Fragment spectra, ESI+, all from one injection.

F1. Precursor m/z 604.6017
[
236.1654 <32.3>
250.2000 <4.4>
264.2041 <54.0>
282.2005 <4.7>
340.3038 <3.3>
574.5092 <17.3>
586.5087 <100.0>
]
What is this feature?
Ion formula C40H78NO2+; adduct and structure open. A better scan would help confirm this. Much of the strong signal is not assigned to this ion. Eluted at 1478 s.

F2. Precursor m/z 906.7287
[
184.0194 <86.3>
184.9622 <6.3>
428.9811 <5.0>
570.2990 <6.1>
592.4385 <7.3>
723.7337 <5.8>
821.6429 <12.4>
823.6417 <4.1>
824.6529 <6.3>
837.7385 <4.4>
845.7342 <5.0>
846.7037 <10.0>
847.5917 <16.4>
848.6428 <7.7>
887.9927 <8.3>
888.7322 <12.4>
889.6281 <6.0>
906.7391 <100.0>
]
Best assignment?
Ion formula probably C54H101NO7P+. A better scan would help confirm this. Eluted at 1482 s.

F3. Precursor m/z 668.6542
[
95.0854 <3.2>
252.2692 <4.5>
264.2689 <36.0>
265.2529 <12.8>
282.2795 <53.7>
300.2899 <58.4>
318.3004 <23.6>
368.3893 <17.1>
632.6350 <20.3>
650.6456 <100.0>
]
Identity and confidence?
Assigned ions: 650.6456 C42H84NO3+, 300.2899 C18H38NO2+, 282.2795 C18H36NO+. Likely the lipid Cer 42:0;O3 (C42H85NO4, [M+H]+). Eluted at 1490 s.

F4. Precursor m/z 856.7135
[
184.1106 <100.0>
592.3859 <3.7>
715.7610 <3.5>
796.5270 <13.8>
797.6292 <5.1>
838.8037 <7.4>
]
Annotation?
Likely the lipid PC O-42:2 (C50H98NO7P, [M+H]+). A better scan would help confirm this. Eluted at 1494 s.

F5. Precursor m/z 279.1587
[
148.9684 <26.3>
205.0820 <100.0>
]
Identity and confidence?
Ion formula probably C16H23O4+. Much of the strong signal is not assigned to this ion. Eluted at 1495 s.

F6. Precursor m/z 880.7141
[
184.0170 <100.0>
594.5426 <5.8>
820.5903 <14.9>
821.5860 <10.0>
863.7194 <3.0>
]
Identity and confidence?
Ion formula probably C52H99NO7P+. A better scan would help confirm this. Eluted at 1496 s.

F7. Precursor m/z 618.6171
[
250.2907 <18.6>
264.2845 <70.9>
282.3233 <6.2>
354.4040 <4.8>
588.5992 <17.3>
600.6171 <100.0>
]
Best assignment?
Ion formula C41H80NO2+; adduct and structure open. A better scan would help confirm this. Much of the strong signal is not assigned to this ion. Eluted at 1500 s.

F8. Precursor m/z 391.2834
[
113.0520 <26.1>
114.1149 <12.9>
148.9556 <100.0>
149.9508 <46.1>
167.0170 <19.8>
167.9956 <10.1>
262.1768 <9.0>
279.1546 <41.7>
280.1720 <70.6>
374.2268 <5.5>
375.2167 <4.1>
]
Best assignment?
Ion formula probably C24H39O4+. Much of the strong signal is not assigned to this ion. Eluted at 1502 s.

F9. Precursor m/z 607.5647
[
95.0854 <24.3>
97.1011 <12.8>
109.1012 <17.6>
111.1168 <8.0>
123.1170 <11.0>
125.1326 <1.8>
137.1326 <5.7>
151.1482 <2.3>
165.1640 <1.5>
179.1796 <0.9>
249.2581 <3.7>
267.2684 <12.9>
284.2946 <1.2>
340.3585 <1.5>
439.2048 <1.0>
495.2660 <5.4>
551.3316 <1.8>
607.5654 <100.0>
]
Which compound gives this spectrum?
Fragment formulas: 267.2684 C18H35O+, 109.1012 C8H13+, 95.0854 C7H11+. Ion formula C39H75O4+; adduct and structure open. Class: Glycerolipids. Eluted at 1503 s.

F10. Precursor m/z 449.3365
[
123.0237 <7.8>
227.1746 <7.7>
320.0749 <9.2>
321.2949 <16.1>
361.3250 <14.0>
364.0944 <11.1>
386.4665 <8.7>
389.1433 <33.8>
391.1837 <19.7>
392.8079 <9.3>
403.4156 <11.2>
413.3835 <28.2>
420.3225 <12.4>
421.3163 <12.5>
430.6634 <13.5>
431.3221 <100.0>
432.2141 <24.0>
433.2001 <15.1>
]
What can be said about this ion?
Ion formula probably C26H45N2O4+. A better scan would help confirm this. Eluted at 1505 s.

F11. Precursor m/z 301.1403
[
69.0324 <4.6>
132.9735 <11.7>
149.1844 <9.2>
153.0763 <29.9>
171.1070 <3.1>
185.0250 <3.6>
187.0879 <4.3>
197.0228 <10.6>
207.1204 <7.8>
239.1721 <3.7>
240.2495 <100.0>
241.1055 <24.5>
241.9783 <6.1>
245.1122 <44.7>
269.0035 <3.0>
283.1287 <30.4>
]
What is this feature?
Ion formula C16H22NaO4+; adduct and structure open. This ion alone may not settle the call. Much of the strong signal is not assigned to this ion. Eluted at 1508 s.

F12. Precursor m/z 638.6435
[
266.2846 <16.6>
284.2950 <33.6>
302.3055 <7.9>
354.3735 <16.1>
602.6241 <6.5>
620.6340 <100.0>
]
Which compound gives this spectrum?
Main product ions: 620.6340 C41H82NO2+, 354.3735 C23H48NO+, 284.2950 C18H38NO+, 266.2846 C18H36N+. Likely the lipid Cer 41:0;O2 (C41H83NO3, [M+H]+). Eluted at 1511 s.

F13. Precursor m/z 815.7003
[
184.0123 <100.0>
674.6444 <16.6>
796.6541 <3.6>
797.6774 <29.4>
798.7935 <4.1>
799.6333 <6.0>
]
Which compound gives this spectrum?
Ion formula probably C47H96N2O6P+. Eluted at 1513 s.

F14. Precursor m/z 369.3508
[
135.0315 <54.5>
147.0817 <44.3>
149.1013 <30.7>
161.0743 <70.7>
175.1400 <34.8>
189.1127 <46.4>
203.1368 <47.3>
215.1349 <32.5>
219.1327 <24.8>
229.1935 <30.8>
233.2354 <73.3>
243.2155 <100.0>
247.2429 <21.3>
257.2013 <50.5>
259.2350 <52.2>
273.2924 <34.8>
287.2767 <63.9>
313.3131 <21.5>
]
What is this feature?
Ion formula probably C27H45+. A better scan would help confirm this. Much of the strong signal is not assigned to this ion. Eluted at 1516 s.

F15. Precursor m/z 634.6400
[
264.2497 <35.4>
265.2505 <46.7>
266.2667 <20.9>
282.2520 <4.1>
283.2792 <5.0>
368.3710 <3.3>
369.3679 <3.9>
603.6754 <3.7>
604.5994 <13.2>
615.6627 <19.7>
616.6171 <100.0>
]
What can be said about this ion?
Ion formula probably C42H82NO2+. The selected precursor is its M+2 isotope peak. Eluted at 1522 s.

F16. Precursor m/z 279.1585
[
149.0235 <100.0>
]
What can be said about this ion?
Likely formula C16H22O4 ([M+H]+, ion C16H23O4+). Class: Benzene and substituted derivatives. Eluted at 1529 s.
Structure candidates for C16H22O4 [M+H]+, most likely first: Dibutyl phthalate, CCCCOC(=O)c1ccccc1C(=O)OCCCC: 0.27; Diisobutyl phthalate, CC(C)COC(=O)c1ccccc1C(=O)OCC(C)C: 0.07; Octyl hydrogen phthalate, CCCCCCCCOC(=O)c1ccccc1C(=O)O: 0.06; not listed: 0.60

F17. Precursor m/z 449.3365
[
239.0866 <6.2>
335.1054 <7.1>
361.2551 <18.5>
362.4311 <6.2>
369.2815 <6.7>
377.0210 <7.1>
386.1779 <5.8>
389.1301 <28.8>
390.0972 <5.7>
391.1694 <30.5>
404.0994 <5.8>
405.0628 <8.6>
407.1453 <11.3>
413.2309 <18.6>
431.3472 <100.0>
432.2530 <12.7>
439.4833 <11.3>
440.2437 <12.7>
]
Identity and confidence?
Ion formula probably C26H45N2O4+. A better scan would help confirm this. Much of the strong signal is not assigned to this ion. Eluted at 1533 s.

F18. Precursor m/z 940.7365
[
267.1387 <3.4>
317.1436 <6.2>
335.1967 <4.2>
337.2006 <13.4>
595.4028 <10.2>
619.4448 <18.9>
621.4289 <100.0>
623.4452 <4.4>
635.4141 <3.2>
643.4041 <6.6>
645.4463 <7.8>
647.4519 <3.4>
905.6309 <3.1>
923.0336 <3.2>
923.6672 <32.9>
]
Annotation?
Ion formula probably C61H98NO6+. A better scan would help confirm this. Much of the strong signal is not assigned to this ion. Eluted at 1536 s.

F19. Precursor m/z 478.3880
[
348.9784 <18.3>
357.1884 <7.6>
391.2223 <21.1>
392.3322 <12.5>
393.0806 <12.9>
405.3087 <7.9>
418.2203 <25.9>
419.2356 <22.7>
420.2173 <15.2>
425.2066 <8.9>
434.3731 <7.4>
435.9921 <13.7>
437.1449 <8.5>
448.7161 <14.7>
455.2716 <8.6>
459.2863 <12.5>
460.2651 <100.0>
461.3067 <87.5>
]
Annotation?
Ion formula probably C29H52NO4+. Much of the strong signal is not assigned to this ion. Eluted at 1538 s.

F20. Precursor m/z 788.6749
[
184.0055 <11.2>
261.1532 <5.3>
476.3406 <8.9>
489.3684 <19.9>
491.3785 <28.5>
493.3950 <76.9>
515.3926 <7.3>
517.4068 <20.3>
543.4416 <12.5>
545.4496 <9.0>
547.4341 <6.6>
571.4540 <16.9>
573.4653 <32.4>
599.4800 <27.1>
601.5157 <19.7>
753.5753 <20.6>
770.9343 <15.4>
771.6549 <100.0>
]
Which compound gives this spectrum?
Fragments: 547.4341 C34H59O5+, 543.4416 C35H59O4+. Ion formula probably C49H90NO6+. Much of the strong signal is not assigned to this ion. Eluted at 1539 s.

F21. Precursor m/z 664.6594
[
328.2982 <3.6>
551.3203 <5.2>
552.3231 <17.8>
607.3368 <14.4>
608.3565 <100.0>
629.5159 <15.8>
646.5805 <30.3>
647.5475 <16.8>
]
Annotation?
Ion formula C43H86NO3+; adduct and structure open. A better scan would help confirm this. Much of the strong signal is not assigned to this ion. Eluted at 1543 s.

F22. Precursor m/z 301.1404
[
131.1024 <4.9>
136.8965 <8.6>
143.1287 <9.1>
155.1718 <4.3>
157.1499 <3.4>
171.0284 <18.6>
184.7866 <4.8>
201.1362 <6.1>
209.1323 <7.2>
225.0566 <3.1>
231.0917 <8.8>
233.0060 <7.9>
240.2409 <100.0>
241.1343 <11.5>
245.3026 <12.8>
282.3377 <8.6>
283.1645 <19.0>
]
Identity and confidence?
Ion formula probably C16H22NaO4+. A better scan would help confirm this. Much of the strong signal is not assigned to this ion. Eluted at 1550 s.

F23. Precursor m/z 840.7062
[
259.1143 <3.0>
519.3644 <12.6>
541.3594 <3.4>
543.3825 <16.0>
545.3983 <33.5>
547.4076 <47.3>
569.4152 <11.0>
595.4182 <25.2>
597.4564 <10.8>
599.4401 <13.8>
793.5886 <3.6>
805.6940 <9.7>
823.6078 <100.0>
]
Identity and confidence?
Ion formula probably C53H94NO6+. A better scan would help confirm this. Much of the strong signal is not assigned to this ion. Eluted at 1553 s.

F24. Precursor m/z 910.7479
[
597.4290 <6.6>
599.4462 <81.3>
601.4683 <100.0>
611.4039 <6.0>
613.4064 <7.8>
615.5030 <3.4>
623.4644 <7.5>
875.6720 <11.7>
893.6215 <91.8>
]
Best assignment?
Ion formula probably C57H100NO7+. A better scan would help confirm this. Eluted at 1554 s.

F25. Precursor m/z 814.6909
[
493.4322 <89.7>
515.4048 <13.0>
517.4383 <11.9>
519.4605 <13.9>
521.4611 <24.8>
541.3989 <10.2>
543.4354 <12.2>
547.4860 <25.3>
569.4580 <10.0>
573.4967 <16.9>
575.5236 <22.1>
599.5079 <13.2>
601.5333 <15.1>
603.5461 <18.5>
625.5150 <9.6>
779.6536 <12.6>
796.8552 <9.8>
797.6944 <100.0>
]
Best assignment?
Fragment formulas: 779.6536 C51H87O5+, 575.5236 C34H71O6+, 569.4580 C37H61O4+, 519.4605 C30H63O6+. Ion formula probably C51H92NO6+. Eluted at 1555 s.

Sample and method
Species: Homo sapiens
Instrument: LTQ Velos ETD
Material: blood plasma
Clinical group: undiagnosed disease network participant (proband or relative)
Method: LC-MS/MS lipidomics, positive mode
Title: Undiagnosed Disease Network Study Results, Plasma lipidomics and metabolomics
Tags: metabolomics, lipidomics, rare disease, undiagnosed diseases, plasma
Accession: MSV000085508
